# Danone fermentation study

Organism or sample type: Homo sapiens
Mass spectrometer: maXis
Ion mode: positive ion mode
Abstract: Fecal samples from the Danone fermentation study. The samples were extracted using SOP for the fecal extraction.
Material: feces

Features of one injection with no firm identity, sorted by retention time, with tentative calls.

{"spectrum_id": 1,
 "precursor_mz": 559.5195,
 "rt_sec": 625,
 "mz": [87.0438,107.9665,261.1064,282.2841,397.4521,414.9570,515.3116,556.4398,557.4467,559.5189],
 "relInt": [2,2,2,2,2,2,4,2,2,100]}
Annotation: Low-mass fragments fit 87.0438 C4H7O2+.

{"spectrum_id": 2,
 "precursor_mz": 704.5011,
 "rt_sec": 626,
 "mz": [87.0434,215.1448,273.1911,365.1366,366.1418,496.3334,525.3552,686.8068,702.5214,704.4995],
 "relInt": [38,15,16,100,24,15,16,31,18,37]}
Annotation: Low-mass fragments fit 87.0434 C4H7O2+.

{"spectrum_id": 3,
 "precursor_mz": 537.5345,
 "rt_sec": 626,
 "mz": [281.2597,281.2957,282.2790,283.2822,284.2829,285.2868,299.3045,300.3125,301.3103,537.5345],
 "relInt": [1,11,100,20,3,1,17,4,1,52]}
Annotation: Composition C34H69N2O2+; not identified further.

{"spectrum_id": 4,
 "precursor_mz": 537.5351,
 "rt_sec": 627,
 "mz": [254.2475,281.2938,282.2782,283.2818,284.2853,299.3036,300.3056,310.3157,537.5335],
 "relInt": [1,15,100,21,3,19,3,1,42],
 "label": ["","C18H37N2+","C18H36NO+","","","C18H39N2O+","","","C34H69N2O2+ precursor"]}
Annotation: [M+H]+ of C34H68N2O2; a weak lead is N-[2-(hexadecanoylamino)ethyl]hexadecanamide, CCCCCCCCCCCCCCCC(=O)NCCNC(=O)CCCCCCCCCCCCCCC or something close to it. Class: Fatty Acyls. (p = 0.68).
Ranked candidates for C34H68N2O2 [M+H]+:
- N-[2-(hexadecanoylamino)ethyl]hexadecanamide, CCCCCCCCCCCCCCCC(=O)NCCNC(=O)CCCCCCCCCCCCCCC 68%
- none of these 32%

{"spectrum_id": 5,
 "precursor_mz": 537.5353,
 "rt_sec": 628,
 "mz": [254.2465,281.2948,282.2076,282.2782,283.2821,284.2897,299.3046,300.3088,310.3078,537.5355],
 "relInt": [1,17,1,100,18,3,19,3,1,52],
 "label": ["","C18H37N2+","","C18H36NO+","","","C18H39N2O+","","","C34H69N2O2+ precursor"]}
Annotation: [M+H]+ of C34H68N2O2; a weak lead is N-[2-(hexadecanoylamino)ethyl]hexadecanamide, CCCCCCCCCCCCCCCC(=O)NCCNC(=O)CCCCCCCCCCCCCCC or something close to it. Class: Fatty Acyls. (p = 0.68).
Ranked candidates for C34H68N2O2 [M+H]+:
- N-[2-(hexadecanoylamino)ethyl]hexadecanamide, CCCCCCCCCCCCCCCC(=O)NCCNC(=O)CCCCCCCCCCCCCCC 68%
- none of these 32%

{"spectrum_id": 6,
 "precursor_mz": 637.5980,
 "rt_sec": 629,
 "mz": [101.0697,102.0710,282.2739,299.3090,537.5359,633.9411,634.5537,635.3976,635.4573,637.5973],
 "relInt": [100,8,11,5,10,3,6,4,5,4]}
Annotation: Reads as inorganic or metal-containing ion. This scan alone may not settle the call. (p = 0.76)

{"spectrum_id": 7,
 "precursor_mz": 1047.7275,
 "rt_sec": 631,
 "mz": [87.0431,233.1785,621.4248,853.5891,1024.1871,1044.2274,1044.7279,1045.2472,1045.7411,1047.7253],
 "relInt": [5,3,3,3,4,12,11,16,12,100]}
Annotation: Low-mass fragments fit 87.0431 C4H7O2+.

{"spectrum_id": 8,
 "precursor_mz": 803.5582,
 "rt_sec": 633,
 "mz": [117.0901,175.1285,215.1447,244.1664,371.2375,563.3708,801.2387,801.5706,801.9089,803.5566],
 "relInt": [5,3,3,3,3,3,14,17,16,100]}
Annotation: Low-mass fragments fit 117.0901 C6H13O2+.

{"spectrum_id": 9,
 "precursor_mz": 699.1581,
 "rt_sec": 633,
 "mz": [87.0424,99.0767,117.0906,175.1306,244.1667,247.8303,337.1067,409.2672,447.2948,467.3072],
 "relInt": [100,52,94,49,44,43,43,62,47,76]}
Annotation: Low-mass fragments fit 117.0906 C6H13O2+.

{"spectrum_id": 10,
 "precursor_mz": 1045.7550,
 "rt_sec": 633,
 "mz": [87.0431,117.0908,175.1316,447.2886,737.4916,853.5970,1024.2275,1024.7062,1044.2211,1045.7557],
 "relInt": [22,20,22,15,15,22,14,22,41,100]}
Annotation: Low-mass fragments fit 117.0908 C6H13O2+.

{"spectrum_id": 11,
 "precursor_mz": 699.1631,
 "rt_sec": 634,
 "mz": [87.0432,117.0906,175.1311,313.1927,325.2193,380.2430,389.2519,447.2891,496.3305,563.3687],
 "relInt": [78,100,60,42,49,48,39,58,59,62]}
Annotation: Low-mass fragments fit 117.0906 C6H13O2+, 87.0432 C4H7O2+.

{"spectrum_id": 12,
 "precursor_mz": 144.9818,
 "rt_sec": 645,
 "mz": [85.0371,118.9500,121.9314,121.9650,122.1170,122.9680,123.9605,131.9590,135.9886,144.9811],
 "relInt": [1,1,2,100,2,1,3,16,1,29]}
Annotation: Reads as inorganic or metal-containing ion. (p = 0.80)

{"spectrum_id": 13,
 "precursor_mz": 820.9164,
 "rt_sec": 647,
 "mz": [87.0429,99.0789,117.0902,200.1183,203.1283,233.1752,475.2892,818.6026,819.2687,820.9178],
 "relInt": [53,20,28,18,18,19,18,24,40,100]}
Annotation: Low-mass fragments fit 117.0902 C6H13O2+.

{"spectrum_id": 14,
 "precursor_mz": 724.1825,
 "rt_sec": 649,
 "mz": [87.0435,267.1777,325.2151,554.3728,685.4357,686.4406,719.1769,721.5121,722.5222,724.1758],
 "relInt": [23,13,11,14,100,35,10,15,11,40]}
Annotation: Low-mass fragments fit 87.0435 C4H7O2+.

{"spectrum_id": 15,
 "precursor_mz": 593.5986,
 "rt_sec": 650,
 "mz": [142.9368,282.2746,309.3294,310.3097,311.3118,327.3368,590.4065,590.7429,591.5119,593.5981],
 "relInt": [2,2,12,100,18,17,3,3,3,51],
 "label": ["","","","C20H40NO+","","","","","","C38H77N2O2+ precursor"]}
Annotation: [M+H]+ of C38H76N2O2; a weak lead is CCCCCCCCCCCCCCCCCC(=O)NCCNC(=O)CCCCCCCCCCCCCCCCC or something close to it. This scan alone may not settle the call. (p = 0.62).
Ranked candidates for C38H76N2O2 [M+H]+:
- CCCCCCCCCCCCCCCCCC(=O)NCCNC(=O)CCCCCCCCCCCCCCCCC 62%
- CC(C)CCCCCCCCCCCCCCC(=O)NCCNC(=O)CCCCCCCCCCCCCCC(C)C 5%
- none of these 33%

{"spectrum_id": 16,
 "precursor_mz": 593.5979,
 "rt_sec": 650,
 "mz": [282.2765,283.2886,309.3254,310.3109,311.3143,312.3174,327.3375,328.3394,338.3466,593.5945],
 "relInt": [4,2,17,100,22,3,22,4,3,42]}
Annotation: Composition C38H77N2O2+; not identified further. This scan alone may not settle the call.

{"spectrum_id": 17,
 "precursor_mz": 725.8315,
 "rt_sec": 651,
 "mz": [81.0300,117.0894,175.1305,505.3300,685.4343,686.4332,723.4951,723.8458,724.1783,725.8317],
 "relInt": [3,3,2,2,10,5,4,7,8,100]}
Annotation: No annotation.

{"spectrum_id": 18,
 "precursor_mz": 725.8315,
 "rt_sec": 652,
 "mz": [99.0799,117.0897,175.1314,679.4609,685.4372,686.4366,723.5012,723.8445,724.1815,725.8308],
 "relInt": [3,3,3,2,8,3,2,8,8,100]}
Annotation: Low-mass fragments fit 99.0799 C6H11O+.

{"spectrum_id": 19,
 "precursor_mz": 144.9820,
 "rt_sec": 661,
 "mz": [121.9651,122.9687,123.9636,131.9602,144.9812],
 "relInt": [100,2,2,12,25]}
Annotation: Reads as inorganic or metal-containing ion. (p = 0.80)

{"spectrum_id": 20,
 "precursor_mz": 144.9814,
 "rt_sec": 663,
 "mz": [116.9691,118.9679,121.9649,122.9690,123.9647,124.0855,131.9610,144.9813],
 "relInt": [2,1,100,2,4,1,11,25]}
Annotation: Reads as inorganic or metal-containing ion. (p = 0.80)

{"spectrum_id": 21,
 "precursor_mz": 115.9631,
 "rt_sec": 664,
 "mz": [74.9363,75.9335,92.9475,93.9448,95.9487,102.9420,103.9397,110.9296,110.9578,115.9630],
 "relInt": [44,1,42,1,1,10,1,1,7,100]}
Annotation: Reads as inorganic or metal-containing ion. This scan alone may not settle the call. (p = 0.77)

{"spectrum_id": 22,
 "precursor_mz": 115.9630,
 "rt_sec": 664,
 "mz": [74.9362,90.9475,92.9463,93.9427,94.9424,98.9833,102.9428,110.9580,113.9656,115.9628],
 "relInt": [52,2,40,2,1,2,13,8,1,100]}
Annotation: Reads as inorganic or metal-containing ion. This scan alone may not settle the call. (p = 0.78)

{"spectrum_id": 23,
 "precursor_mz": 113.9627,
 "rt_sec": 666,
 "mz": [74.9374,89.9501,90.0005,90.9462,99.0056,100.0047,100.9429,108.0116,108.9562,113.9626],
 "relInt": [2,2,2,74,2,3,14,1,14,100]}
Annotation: Reads as inorganic or metal-containing ion. (p = 0.80)

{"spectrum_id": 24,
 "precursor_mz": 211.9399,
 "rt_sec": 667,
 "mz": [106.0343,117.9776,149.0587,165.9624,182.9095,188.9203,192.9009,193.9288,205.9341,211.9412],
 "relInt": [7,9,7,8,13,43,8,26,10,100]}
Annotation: Reads as inorganic or metal-containing ion. (p = 0.65)

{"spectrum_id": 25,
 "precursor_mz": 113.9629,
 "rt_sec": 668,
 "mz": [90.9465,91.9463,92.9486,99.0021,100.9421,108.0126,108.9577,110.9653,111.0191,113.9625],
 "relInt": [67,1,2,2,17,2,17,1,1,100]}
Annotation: Reads as inorganic or metal-containing ion. (p = 0.80)

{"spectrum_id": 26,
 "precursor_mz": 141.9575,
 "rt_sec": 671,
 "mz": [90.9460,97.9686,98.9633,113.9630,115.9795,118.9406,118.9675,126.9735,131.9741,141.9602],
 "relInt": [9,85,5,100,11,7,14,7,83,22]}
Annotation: Reads as inorganic or metal-containing ion. (p = 0.80)

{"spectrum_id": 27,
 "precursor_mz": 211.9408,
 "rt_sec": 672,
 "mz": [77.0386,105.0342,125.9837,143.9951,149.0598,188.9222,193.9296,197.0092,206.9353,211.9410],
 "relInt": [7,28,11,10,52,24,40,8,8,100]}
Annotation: Reads as inorganic or metal-containing ion. (p = 0.65)

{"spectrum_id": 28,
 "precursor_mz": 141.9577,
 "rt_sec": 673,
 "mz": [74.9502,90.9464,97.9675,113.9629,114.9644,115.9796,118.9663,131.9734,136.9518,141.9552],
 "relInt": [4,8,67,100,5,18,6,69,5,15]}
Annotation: Reads as inorganic or metal-containing ion. (p = 0.80)

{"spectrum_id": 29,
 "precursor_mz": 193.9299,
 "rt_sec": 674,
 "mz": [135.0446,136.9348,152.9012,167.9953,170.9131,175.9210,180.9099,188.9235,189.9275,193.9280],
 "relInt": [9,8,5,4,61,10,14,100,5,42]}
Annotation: Reads as inorganic or metal-containing ion. (p = 0.80)

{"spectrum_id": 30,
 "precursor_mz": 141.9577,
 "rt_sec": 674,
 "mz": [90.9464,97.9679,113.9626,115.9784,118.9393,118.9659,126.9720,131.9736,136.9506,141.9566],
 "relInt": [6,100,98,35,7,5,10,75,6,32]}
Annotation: Reads as inorganic or metal-containing ion. (p = 0.80)
